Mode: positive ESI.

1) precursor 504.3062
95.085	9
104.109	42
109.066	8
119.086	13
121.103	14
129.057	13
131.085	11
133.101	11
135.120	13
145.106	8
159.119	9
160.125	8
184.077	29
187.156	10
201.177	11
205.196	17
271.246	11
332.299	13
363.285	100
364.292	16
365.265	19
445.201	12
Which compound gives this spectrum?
Tentative composition C25H47NO7P+. Elutes at 357 s.

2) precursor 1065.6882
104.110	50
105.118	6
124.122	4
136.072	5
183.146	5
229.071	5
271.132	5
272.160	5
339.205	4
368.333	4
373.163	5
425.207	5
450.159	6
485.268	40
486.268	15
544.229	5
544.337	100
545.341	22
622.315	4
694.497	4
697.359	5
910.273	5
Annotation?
The ion is C52H104N2NaO14P2+. Some main peaks are unassigned, so the spectrum may be mixed. Elutes at 370 s.

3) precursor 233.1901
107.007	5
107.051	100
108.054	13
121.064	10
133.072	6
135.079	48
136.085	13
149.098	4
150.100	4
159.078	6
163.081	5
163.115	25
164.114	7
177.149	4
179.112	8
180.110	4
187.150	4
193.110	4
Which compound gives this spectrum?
Tentative composition C16H25O+. A better scan would help confirm this. Elutes at 380 s.

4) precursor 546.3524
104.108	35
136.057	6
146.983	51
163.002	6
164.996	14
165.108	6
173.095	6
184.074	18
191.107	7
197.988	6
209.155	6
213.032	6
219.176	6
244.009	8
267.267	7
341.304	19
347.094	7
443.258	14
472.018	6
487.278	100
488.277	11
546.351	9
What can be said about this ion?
A weak lead: LPC 18:0, C26H54NO7P, [M+Na]+. Elutes at 396 s.

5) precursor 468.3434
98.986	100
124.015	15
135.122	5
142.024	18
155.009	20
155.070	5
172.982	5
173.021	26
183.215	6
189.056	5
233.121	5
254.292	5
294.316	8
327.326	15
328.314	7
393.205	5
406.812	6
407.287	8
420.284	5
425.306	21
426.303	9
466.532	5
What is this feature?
The ion is C23H51NO6P+. A better scan would help confirm this. Elutes at 398 s.

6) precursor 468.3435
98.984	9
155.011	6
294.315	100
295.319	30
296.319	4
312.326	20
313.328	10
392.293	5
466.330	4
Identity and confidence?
Likely the lipid LPE O-18:0 (C23H50NO6P, [M+H]+). Elutes at 401 s.
Assigned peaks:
- 98.984: H4O4P+
- 155.011: C3H8O5P+
- 294.315: C20H40N+
- 312.326: C20H42NO+
- 392.293: C20H43NO4P+ loss of C3H8O2

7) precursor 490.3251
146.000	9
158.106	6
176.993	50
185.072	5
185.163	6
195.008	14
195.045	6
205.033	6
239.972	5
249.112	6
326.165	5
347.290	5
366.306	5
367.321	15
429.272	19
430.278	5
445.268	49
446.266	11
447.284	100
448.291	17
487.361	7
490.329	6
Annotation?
A weak lead: LPE O-18:0, C23H50NO6P, [M+Na]+. Elutes at 402 s.
Assigned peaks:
- 146.000: C4H5NO3P+
- 176.993: C3H7NaO5P+
- 445.268: C21H43NaO6P+ loss of C2H7N
- 446.266: C20H42NNaO6P+ loss of C3H8
- 447.284: C21H45NaO6P+ loss of C2H5N
- 490.329: C23H50NNaO6P+ precursor

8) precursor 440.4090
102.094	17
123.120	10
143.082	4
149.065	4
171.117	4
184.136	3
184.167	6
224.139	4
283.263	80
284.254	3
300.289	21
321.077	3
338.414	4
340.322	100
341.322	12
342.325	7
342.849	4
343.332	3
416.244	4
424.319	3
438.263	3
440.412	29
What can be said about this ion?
C27H54NO3+; most likely C27H53NO3 as [M+H]+. No structure assigned. A better scan would help confirm this. Elutes at 403 s.
Assigned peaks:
- 283.263: C18H35O2+
- 300.289: C18H38NO2+
- 340.322: C21H42NO2+
- 341.322: C25H41+ loss of C2H13NO3
- 440.412: C27H54NO3+ precursor
Ranked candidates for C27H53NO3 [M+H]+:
- 0.19 CCCCCCCCCCCCCCCC(=O)OCCN1C(C)(C)CC(O)CC1(C)C (in silico)
- 0.81 none of these

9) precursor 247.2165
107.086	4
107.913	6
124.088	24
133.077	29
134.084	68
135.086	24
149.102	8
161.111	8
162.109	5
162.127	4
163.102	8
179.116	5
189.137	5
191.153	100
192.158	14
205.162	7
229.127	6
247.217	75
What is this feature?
C16H27N2+; most likely C16H26N2 as [M+H]+. No structure assigned. Elutes at 408 s.

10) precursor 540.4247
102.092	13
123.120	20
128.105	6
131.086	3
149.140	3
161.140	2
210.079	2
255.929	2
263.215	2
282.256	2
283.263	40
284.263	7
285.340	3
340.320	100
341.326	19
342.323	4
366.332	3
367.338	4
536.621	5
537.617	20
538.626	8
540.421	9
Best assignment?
Tentative composition C31H58NO6+. A better scan would help confirm this. Elutes at 409 s.
Assigned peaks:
- 102.092: C5H12NO+
- 283.263: C18H35O2+
- 340.320: C21H42NO2+
- 540.421: C31H58NO6+ precursor

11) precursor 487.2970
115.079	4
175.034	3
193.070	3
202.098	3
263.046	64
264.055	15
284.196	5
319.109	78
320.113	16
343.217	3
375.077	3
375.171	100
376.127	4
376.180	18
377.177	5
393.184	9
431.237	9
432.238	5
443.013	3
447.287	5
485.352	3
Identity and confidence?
[M+H]+ of C29H43O4P; best candidate, uncertain: CC(C)(C)c1cc2c(c(C(C)(C)C)c1)OP(=O)(O)Oc1c(cc(C(C)(C)C)cc1C(C)(C)C)C2. Elutes at 410 s.
Assigned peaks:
- 264.055: C13H13O4P+•
- 319.109: C17H20O4P+
- 375.171: C21H28O4P+
- 376.180: C21H29O4P+•
- 431.237: C25H36O4P+ loss of C4H8
Ranked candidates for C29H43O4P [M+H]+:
- 0.57 CC(C)(C)c1cc2c(c(C(C)(C)C)c1)OP(=O)(O)Oc1c(cc(C(C)(C)C)cc1C(C)(C)C)C2
- 0.43 none of these

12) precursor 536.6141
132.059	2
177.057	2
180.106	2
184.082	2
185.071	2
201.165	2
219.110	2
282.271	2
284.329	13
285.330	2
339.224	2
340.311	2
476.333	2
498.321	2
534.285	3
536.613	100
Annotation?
Tentative composition C37H78N+. A better scan would help confirm this. Elutes at 415 s.

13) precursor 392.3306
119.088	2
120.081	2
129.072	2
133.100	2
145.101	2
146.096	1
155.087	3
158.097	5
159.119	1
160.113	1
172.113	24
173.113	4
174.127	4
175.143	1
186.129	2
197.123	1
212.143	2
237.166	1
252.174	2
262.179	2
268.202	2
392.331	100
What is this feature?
Tentative formulas, best first: C28H42N+ 0.69. Assuming C28H42N+: main product ions: 252.174 C18H22N+, 212.143 C15H18N+, 186.129 C13H16N+, 174.127 C12H16N+, 172.113 C12H14N+, 160.113 C11H14N+, 158.097 C11H12N+, 155.087 C12H11+, 146.096 C10H12N+, 145.101 C11H13+, 120.081 C8H10N+. Elutes at 421 s.

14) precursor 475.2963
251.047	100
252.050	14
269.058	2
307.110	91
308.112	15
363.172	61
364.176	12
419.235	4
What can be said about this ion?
C28H44O4P+; most likely C28H43O4P as [M+H]+. No structure assigned. Elutes at 422 s.
Assigned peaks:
- 251.047: C12H12O4P+
- 307.110: C16H20O4P+
- 363.172: C20H28O4P+
Ranked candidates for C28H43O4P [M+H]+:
- 0.30 bis(2,4-ditert-butylphenyl) hydrogen phosphate, CC(C)(C)c1ccc(OP(=O)(O)Oc2ccc(C(C)(C)C)cc2C(C)(C)C)c(C(C)(C)C)c1
- 0.07 bis(2,6-ditert-butylphenyl) hydrogen phosphate, CC(C)(C)c1cccc(C(C)(C)C)c1OP(=O)(O)Oc1c(C(C)(C)C)cccc1C(C)(C)C
- 0.04 CC(C)(C)CC(C)(C)c1ccc(OP(=O)(O)Oc2ccc(C(C)(C)CC(C)(C)C)cc2)cc1
- 0.03 bis(3,5-ditert-butylphenyl) hydrogen phosphate, CC(C)(C)c1cc(OP(=O)(O)Oc2cc(C(C)(C)C)cc(C(C)(C)C)c2)cc(C(C)(C)C)c1
- 0.56 none of these

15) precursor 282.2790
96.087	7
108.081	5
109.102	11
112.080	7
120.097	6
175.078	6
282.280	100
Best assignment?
Tentative composition C18H36NO+. Elutes at 432 s.

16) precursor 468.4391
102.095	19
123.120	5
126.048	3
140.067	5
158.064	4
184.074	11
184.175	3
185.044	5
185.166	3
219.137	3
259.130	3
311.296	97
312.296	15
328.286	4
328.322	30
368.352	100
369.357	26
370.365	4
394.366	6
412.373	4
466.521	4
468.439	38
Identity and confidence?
Tentative formulas, best first: C29H58NO3+ 0.68. If right, neutral C29H57NO3, [M+H]+. Assuming C29H58NO3+: main product ions: 368.352 C23H46NO2+, 328.322 C20H42NO2+, 311.296 C20H39O2+. Elutes at 437 s.

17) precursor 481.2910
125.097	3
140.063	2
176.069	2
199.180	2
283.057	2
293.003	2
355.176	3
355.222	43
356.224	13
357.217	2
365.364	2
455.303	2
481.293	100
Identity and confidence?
Tentative composition C28H42NaO5+. A better scan would help confirm this. Elutes at 439 s.

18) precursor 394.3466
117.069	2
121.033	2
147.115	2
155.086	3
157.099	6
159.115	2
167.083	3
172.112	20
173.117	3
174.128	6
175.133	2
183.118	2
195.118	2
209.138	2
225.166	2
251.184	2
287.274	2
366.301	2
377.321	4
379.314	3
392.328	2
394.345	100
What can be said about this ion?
Neutral losses: NH3 to 377.321. Tentative formulas, best first: C28H44N+ 0.77. If right, neutral C28H43N, [M+H]+. Assuming C28H44N+: assigned ions: 377.321 C28H41+, 287.274 C21H35+, 195.118 C15H15+, 183.118 C14H15+, 174.128 C12H16N+, 172.112 C12H14N+, 155.086 C12H11+, 117.069 C9H9+. Elutes at 452 s.

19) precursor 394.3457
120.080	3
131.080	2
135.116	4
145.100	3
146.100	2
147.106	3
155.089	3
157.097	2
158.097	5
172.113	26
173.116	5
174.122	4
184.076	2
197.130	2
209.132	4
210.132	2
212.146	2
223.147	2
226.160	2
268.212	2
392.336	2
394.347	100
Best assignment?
Tentative composition C28H44N+. Another ion of the same compound would help confirm this. Elutes at 453 s.
Assigned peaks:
- 135.116: C10H15+
- 158.097: C11H12N+
- 172.113: C12H14N+
- 226.160: C16H20N+
- 394.347: C28H44N+ precursor

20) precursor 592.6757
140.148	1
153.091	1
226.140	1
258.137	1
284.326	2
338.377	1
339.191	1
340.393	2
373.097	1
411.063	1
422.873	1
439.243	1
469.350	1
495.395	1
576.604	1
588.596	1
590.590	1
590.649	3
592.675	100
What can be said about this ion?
The ion is C41H86N+. A better scan would help confirm this. Elutes at 466 s.

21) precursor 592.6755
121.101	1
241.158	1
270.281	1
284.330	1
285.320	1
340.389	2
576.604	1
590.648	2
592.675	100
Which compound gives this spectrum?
Tentative composition C41H86N+. A better scan would help confirm this. Elutes at 471 s.

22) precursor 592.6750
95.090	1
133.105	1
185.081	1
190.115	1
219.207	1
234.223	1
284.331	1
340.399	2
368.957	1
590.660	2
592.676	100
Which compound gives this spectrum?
Tentative composition C41H86N+. Elutes at 473 s.

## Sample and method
Source: Trachymyrmex septentrionalis
Acquired on: maXis
Run details: method: C18 reverse phase, ESI positive, maXis Q-TOF; extract: dichloromethane-methanol 2:1; material: ants
Study: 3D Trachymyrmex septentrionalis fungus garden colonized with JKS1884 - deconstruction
